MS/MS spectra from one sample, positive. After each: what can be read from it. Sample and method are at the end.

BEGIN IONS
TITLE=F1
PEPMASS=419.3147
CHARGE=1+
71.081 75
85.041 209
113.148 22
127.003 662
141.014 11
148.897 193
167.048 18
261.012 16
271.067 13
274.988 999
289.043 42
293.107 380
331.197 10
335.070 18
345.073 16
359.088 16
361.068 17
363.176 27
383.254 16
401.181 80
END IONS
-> Ion formula C26H43O4+; adduct and structure open. A better scan would help confirm this. Much of the strong signal is not assigned to this ion. Retention 818 s.

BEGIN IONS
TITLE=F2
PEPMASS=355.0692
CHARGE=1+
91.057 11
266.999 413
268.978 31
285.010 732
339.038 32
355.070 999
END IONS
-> Likely siloxane background ion. Retention 816 s.

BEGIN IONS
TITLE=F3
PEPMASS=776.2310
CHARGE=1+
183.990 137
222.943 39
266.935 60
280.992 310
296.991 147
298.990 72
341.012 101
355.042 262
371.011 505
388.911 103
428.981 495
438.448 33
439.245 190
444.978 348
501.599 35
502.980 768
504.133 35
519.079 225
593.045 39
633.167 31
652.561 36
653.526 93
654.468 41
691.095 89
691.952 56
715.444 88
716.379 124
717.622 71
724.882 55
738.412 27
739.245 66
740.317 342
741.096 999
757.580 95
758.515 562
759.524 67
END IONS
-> Likely siloxane background ion. A better scan would help confirm this. Retention 831 s.

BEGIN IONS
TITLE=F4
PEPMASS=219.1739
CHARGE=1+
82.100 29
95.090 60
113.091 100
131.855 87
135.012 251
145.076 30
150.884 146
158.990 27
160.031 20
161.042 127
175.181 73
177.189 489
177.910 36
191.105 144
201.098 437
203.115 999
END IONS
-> Ion formula C15H23O+; adduct and structure open. A better scan would help confirm this. Much of the strong signal is not assigned to this ion. Retention 854 s.

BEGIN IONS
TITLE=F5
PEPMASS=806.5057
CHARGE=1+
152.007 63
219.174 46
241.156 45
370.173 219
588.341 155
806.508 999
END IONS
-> Tentatively CC(C)Cc1cc(Cn2c(=O)n(Cc3cc(CC(C)C)c(O)c(C(C)(C)C)c3)c(=O)n(Cc3cc(CC(C)C)c(O)c(C(C)(C)C)c3)c2=O)cc(C(C)(C)C)c1O or a related isomer (C48H69N3O6, [M+Na]+). Class: Benzene and substituted derivatives. Retention 844 s.
Assigned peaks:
152.007 = C3H3N3NaO3+
219.174 = C15H23O+
241.156 = C15H22NaO+
370.173 = C18H25N3NaO4+
806.508 = C48H69N3NaO6+ precursor
Structure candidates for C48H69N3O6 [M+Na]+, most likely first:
0.30 Irganox 3114, CC(C)(C)c1cc(Cn2c(=O)n(Cc3cc(C(C)(C)C)c(O)c(C(C)(C)C)c3)c(=O)n(Cc3cc(C(C)(C)C)c(O)c(C(C)(C)C)c3)c2=O)cc(C(C)(C)C)c1O
0.03 CC(C)Cc1cc(Cn2c(=O)n(Cc3cc(CC(C)C)c(O)c(C(C)(C)C)c3)c(=O)n(Cc3cc(CC(C)C)c(O)c(C(C)(C)C)c3)c2=O)cc(C(C)(C)C)c1O
0.67 something else

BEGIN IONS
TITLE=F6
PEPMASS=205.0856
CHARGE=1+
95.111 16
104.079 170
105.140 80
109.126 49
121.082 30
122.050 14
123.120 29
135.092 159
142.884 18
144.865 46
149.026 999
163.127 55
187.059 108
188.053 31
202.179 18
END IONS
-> Ion formula C12H13O3+; adduct and structure open. A better scan would help confirm this. Much of the strong signal is not assigned to this ion. Retention 828 s.

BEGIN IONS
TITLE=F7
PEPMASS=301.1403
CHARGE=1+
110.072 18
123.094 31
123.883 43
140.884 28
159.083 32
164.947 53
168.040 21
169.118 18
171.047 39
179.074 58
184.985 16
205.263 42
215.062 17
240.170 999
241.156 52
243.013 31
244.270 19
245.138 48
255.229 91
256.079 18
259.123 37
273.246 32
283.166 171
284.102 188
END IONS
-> Ion formula probably C16H22NaO4+. A better scan would help confirm this. Retention 812 s.

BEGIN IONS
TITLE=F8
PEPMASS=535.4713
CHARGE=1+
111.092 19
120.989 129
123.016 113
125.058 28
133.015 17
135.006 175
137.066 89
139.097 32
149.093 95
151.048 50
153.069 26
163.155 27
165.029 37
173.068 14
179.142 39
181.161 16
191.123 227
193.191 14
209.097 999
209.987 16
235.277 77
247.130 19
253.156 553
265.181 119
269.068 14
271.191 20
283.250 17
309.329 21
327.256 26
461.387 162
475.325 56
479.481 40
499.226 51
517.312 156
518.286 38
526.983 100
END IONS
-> Ion formula C34H63O4+; adduct and structure open. A better scan would help confirm this. Retention 820 s.

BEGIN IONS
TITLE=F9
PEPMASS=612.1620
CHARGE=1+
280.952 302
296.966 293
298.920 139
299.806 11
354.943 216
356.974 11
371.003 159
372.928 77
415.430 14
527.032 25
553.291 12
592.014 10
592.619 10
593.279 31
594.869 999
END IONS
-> Likely siloxane background ion. A better scan would help confirm this. Retention 852 s.

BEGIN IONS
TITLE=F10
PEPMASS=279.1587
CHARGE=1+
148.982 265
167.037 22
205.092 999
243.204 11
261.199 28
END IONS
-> Ion formula C16H23O4+; adduct and structure open. A better scan would help confirm this. Much of the strong signal is not assigned to this ion. Retention 808 s.

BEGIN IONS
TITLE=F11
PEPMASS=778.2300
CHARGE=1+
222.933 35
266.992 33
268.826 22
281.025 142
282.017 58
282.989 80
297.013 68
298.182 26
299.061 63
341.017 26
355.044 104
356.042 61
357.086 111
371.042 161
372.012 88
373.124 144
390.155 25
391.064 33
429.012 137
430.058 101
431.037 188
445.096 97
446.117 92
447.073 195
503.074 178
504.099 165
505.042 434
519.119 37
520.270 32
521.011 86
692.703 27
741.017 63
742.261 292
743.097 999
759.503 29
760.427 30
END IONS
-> Likely siloxane background ion. A better scan would help confirm this. Retention 821 s.

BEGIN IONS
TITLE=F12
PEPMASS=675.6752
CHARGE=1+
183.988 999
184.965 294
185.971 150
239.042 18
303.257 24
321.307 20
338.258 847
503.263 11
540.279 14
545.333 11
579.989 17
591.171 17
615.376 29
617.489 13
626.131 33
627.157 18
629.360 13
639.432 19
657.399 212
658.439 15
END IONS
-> Ion formula C44H87N2O2+; adduct and structure open. A better scan would help confirm this. Much of the strong signal is not assigned to this ion. Retention 832 s.

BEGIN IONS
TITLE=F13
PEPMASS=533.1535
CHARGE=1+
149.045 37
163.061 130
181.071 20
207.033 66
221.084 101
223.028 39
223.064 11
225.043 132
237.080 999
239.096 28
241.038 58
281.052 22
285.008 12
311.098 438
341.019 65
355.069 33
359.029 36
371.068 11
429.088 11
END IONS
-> Tentative formulas, best first: C20H29N4O11S+, score 0.21. Retention 857 s.

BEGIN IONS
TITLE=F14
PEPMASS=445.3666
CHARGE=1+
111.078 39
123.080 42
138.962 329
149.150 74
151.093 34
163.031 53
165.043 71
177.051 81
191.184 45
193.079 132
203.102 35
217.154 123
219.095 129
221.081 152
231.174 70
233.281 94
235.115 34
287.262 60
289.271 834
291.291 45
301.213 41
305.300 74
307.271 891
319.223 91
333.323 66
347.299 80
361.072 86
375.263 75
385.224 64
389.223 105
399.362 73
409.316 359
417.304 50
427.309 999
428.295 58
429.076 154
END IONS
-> Ion formula probably C29H49O3+. A better scan would help confirm this. Much of the strong signal is not assigned to this ion. Retention 863 s.

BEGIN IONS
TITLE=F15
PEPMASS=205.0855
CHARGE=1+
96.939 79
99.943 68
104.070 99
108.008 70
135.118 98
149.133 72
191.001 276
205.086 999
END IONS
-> Ion formula probably C12H13O3+. A better scan would help confirm this. Retention 860 s.

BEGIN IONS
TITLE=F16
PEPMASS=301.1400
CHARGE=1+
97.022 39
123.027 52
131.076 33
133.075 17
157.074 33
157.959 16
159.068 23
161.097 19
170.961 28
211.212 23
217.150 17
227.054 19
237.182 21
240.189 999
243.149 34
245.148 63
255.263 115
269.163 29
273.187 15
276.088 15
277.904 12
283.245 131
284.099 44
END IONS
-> Ion formula probably C16H22NaO4+. Another ion of the same compound would help confirm this. Retention 859 s.

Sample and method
Instrument: LTQ Velos ETD
Run type: pooled QC
Method: LC-MS/MS lipidomics positive mode
Project: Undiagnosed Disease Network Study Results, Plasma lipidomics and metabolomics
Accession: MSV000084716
